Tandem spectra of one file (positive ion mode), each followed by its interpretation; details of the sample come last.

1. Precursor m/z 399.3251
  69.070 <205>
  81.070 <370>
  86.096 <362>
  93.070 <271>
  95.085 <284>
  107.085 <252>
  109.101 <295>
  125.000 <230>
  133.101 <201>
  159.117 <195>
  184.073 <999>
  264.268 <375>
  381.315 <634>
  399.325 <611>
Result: Neutral losses: H2O to 381.315. By mass alone: 159.117 C12H15+, 133.101 C10H13+, 109.101 C8H13+, 107.085 C8H11+, 95.085 C7H11+, 93.070 C7H9+, 86.096 C5H12N+, 81.070 C6H9+, 69.070 C5H9+. Elutes at 351 s.

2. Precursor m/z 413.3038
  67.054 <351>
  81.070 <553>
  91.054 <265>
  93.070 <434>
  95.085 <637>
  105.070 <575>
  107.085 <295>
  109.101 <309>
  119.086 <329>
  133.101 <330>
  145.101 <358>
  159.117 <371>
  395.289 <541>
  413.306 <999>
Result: By mass alone: 159.117 C12H15+, 145.101 C11H13+, 133.101 C10H13+, 119.086 C9H11+, 109.101 C8H13+, 107.085 C8H11+, 105.070 C8H9+, 95.085 C7H11+, 93.070 C7H9+, 91.054 C7H7+, 81.070 C6H9+, 67.054 C5H7+. Often a marker: 91.054 (benzyl or tropylium); isomers are possible. Elutes at 361 s.

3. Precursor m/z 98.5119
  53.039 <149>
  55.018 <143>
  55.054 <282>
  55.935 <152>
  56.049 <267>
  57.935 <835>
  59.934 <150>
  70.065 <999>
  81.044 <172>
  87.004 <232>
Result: No confident match or formula. Elutes at 362 s.

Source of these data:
Sample origin: Mus musculus
Instrument: Q Exactive
Study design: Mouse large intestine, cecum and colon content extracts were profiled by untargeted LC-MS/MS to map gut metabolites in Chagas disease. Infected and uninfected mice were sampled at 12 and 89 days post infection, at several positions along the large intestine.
Time: 89 days post infection
Treatment: uninfected control
Method: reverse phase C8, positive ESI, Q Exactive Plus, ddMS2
Material: colon contents
Study: Mice GIMap Large-Intestine Positive
